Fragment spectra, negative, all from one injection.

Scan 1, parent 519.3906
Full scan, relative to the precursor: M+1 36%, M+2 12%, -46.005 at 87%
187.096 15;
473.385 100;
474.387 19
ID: The ion is C28H55O8-. (p = 0.92). Eluted at 9.3 min.
Peak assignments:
  m/z 473.385 C27H53O6- (loss of CH2O2)

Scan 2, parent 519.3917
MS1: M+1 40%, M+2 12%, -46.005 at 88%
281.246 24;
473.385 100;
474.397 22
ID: The ion is C28H55O8-. This scan alone may not settle the call. (p = 0.95). Eluted at 9.3 min.
Peak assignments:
  m/z 473.385 C27H53O6- (loss of CH2O2)

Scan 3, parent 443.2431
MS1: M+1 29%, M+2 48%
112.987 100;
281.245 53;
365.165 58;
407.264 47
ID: The ion is C26H35O6-. This scan alone may not settle the call. Much of the strong signal is not assigned to this ion. Eluted at 9.1 min.

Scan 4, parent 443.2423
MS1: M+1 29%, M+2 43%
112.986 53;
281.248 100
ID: The ion is C26H35O6-. This scan alone may not settle the call. Eluted at 9.2 min.

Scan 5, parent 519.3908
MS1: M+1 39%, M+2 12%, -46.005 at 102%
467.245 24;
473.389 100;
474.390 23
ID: Ion formula probably C28H55O8-. This scan alone may not settle the call. Eluted at 9.2 min.

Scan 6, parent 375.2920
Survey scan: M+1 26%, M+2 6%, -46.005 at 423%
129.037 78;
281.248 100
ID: Ion formula probably C24H39O3-. This ion alone may not settle the call. (p = 0.85). Eluted at 9.2 min.
Peak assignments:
  m/z 281.248 C18H33O2- (loss of C6H6O)

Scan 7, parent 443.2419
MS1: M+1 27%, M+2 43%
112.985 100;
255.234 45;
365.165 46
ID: Ion formula probably C20H40ClO8-. This ion alone may not settle the call. Much of the strong signal is not assigned to this ion. Eluted at 9.1 min.

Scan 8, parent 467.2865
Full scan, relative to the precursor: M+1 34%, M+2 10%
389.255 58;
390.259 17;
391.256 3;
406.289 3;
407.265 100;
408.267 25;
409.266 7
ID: Ion formula probably C26H43O5S-. This ion alone may not settle the call. Eluted at 9.3 min.

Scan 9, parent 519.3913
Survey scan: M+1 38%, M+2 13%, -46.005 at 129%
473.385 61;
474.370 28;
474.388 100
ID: The ion is C28H55O8-. This scan alone may not settle the call. Much of the strong signal is not assigned to this ion. Eluted at 9.1 min.

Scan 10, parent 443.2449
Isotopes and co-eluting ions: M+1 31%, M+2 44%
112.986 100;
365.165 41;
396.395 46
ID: The ion is C26H35O6-. This scan alone may not settle the call. Much of the strong signal is not assigned to this ion. Eluted at 9.2 min.

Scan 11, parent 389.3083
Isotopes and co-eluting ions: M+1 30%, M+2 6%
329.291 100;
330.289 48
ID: The ion is C25H41O3-. This scan alone may not settle the call. Much of the strong signal is not assigned to this ion. Eluted at 9.1 min.

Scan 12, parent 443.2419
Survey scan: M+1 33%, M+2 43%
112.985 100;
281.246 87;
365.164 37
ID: Ion formula probably C20H40ClO8-. This ion alone may not settle the call. Much of the strong signal is not assigned to this ion. Eluted at 9.2 min.

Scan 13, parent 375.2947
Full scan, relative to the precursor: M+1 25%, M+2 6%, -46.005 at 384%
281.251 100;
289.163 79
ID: Ion formula probably C21H43O3S-. This ion alone may not settle the call. Eluted at 9.2 min.

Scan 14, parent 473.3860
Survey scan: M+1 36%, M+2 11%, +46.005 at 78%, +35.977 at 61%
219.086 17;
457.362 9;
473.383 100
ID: Ion formula probably C27H53O6-. This ion alone may not settle the call. Eluted at 9.1 min.

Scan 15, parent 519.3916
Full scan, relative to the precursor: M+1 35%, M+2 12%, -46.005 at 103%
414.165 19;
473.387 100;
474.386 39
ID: The ion is C28H55O8-. This scan alone may not settle the call. (p = 0.95). Eluted at 9.2 min.
Peak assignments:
  m/z 473.387 C27H53O6- (loss of CH2O2)

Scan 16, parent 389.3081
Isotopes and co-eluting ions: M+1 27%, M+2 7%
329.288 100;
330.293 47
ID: The ion is C25H41O3-. This scan alone may not settle the call. Eluted at 9.3 min.

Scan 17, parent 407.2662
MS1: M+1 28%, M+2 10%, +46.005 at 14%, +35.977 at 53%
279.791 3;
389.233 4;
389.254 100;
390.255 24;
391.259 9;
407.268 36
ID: The ion is C20H39O8-. This scan alone may not settle the call. (p = 0.91). Eluted at 9.2 min.
Peak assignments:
  m/z 407.268 C20H39O8- (precursor)
  m/z 389.254 C20H37O7- (loss of H2O)

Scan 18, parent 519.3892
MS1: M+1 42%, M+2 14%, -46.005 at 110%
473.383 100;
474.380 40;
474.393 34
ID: The ion is C28H55O8-. This scan alone may not settle the call. Eluted at 9.2 min.

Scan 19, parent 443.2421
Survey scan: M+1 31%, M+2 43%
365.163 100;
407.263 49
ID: The ion is C26H35O6-. This scan alone may not settle the call. Much of the strong signal is not assigned to this ion. Eluted at 9.3 min.

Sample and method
Acquired on: Bruker timsTOF
Sample metadata: run type: blank
Project: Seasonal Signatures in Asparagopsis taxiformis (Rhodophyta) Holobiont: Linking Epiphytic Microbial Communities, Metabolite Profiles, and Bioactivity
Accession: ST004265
